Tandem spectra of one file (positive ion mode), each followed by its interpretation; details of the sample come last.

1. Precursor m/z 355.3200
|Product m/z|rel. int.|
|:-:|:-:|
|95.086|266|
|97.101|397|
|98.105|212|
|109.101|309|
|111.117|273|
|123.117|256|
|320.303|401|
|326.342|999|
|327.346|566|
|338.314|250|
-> Tentative composition C22H43O3+. This scan alone may not settle the call. Observed at 1492 s.

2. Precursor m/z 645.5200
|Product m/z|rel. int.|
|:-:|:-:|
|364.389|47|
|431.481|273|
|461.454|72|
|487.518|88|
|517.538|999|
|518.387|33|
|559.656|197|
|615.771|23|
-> Reads as inorganic or metal-containing ion. This scan alone may not settle the call. Observed at 1495 s.

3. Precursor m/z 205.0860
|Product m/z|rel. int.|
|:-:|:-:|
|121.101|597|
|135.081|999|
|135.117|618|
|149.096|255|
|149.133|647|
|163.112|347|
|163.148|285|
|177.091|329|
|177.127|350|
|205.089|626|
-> Ion formula C12H13O3+; adduct and structure open. Observed at 1496 s.

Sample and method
Species: Homo sapiens
Instrument: LTQ Orbitrap Velos
Material: primary human airway epithelial cells
Time: 24 h
Treatment: mock infection
Method: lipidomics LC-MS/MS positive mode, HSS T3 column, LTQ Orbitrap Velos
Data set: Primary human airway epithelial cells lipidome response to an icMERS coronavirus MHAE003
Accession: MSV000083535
